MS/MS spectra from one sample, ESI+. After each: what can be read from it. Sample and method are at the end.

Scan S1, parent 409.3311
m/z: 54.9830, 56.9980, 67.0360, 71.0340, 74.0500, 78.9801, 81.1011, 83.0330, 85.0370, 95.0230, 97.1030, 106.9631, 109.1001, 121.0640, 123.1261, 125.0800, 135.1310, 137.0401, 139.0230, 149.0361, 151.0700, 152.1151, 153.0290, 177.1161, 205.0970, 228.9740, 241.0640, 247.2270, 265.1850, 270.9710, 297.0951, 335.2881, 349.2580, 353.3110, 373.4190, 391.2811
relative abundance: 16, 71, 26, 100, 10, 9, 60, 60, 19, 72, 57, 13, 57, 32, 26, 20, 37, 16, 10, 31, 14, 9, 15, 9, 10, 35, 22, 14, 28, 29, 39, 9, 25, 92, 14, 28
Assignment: Tentative composition C25H45O4+. Possibly formed in the source. RT = 1157 s

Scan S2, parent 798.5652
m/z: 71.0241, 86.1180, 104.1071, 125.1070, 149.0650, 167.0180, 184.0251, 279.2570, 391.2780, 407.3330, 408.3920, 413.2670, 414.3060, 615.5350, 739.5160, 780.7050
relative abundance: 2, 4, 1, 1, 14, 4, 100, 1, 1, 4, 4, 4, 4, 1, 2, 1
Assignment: Tentative composition C44H81NO9P+. A better scan would help confirm this. RT = 1157 s

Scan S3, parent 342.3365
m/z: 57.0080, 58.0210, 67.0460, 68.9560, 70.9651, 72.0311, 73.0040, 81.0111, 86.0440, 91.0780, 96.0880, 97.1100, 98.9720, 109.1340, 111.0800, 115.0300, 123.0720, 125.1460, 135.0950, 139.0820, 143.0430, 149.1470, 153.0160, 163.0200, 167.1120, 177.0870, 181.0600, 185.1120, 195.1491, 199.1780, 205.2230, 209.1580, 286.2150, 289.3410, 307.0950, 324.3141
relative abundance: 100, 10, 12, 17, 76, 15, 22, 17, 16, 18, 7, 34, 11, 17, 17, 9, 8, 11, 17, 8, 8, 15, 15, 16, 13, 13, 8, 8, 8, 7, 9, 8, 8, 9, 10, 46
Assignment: Composition C21H44NO2+; not identified further. A better scan would help confirm this. Much of the strong signal is not assigned to this ion. RT = 1158 s

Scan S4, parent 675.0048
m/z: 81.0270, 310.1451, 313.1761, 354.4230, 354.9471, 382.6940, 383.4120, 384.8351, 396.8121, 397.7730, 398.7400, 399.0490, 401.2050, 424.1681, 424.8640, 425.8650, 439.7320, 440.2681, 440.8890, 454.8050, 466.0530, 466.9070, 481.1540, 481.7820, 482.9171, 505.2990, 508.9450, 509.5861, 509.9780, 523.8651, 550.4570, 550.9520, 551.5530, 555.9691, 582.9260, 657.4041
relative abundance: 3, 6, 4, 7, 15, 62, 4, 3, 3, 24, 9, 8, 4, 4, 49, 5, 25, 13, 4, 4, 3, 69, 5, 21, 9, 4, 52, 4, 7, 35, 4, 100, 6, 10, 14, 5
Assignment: Reads as inorganic or metal-containing ion. RT = 1158 s

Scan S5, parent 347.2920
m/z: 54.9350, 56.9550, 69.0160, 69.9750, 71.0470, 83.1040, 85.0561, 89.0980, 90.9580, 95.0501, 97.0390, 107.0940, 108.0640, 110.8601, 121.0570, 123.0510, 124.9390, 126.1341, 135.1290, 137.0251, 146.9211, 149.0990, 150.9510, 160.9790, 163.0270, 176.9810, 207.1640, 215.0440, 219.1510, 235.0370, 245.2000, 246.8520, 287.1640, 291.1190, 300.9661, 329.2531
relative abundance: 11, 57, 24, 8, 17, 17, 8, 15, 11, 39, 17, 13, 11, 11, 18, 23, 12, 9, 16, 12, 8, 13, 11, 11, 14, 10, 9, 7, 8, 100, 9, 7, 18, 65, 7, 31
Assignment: Tentative composition C21H40NaO2+. This ion alone may not settle the call. RT = 1158 s

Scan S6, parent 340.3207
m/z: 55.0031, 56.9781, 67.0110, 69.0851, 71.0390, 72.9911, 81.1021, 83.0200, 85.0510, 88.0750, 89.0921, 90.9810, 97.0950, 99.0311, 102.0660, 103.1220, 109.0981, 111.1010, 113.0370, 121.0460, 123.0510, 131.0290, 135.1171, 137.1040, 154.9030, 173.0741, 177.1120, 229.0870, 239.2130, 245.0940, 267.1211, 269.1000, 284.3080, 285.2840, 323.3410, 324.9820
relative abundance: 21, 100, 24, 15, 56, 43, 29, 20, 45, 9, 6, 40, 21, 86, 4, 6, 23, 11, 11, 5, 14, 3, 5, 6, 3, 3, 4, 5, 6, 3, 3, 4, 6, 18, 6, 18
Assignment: Tentative composition C21H42NO2+. Much of the strong signal is not assigned to this ion. RT = 1159 s

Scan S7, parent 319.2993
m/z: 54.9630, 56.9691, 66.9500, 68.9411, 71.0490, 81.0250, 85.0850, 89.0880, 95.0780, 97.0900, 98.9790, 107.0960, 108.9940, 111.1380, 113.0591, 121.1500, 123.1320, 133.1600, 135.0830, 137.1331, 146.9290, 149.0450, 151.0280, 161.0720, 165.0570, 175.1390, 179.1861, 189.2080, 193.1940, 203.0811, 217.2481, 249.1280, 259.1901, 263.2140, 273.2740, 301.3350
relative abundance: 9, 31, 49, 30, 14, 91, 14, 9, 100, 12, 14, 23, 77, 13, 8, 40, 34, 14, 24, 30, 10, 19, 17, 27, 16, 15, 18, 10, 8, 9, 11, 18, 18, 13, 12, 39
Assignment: No confident match or formula. RT = 1160 s

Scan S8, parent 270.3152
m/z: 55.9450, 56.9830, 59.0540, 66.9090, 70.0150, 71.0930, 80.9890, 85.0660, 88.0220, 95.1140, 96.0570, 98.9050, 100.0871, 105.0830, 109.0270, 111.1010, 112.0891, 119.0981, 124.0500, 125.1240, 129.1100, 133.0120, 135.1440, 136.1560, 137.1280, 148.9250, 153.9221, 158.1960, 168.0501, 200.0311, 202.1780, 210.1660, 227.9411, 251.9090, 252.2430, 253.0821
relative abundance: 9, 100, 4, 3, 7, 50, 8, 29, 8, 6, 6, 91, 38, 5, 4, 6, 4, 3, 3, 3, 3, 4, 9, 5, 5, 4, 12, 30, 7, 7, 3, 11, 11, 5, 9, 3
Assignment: Tentative composition C18H40N+. Much of the strong signal is not assigned to this ion. RT = 1160 s

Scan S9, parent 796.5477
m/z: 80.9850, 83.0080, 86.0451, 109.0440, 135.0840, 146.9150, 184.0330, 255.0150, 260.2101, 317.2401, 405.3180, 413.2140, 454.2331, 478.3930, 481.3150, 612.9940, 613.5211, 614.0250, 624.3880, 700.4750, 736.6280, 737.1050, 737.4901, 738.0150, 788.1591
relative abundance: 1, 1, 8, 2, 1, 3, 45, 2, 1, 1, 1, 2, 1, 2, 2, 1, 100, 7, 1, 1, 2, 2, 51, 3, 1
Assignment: Tentative composition C42H80NNaO9P+. This ion alone may not settle the call. RT = 1161 s

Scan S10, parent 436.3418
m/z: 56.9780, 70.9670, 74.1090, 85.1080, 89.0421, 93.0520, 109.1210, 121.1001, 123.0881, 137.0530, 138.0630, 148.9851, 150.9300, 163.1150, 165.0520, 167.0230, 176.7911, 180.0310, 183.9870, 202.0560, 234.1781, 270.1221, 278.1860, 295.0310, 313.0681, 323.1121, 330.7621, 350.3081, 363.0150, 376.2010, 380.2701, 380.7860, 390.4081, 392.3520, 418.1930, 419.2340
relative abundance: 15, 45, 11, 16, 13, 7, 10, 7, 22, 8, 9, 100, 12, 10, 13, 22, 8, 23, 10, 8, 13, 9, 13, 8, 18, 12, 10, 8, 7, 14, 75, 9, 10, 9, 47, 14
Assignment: Tentative composition C26H46NO4+. RT = 1161 s

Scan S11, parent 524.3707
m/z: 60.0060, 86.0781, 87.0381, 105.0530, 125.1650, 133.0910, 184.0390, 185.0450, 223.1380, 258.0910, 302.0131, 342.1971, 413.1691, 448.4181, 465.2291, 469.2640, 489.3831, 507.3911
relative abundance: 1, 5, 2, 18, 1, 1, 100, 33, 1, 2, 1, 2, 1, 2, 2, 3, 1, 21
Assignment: Tentative composition C26H55NO7P+. RT = 1161 s

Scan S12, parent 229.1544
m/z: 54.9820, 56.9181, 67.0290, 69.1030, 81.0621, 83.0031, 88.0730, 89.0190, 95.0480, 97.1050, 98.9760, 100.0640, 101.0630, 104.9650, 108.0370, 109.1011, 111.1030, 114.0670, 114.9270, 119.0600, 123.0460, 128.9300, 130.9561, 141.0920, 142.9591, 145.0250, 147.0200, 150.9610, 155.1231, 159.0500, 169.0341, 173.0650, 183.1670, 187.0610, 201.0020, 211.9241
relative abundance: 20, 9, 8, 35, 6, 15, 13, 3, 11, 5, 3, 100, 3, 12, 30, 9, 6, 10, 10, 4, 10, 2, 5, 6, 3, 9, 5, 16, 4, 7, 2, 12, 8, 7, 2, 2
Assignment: Tentative composition C11H21N2O3+. A better scan would help confirm this. RT = 1161 s

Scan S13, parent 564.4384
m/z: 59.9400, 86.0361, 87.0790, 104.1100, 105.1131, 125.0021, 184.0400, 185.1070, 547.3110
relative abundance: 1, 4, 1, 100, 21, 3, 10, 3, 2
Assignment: Composition C30H63NO6P+; not identified further. A better scan would help confirm this. Much of the strong signal is not assigned to this ion. RT = 1161 s

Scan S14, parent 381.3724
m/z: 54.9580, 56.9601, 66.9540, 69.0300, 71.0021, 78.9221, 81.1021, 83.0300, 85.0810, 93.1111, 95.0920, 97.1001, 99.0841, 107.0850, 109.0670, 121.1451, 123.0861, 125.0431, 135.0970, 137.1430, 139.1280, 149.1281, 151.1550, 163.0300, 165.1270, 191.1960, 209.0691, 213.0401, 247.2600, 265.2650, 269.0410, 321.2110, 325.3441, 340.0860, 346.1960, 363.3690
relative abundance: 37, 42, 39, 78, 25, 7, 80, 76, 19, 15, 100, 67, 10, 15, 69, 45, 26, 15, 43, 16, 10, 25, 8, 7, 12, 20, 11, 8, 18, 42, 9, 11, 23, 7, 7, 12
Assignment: Composition C25H49O2+; not identified further. A better scan would help confirm this. Much of the strong signal is not assigned to this ion. RT = 1162 s

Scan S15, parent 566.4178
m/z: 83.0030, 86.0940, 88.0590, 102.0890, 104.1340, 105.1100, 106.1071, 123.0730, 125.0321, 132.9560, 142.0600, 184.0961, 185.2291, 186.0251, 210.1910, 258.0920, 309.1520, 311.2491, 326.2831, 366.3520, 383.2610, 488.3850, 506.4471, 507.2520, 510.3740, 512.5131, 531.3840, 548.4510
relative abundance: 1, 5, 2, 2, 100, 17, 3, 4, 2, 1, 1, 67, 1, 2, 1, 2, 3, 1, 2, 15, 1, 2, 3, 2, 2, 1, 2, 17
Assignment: Tentative composition C29H61NO7P+. RT = 1162 s

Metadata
Organism: Homo sapiens
Acquired on: Orbitrap Eclipse
Preparation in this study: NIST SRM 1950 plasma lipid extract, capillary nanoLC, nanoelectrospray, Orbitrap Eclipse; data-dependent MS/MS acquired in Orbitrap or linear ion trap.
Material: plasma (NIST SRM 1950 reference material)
Method: MS/MS in quadrupole linear ion trap
Dataset: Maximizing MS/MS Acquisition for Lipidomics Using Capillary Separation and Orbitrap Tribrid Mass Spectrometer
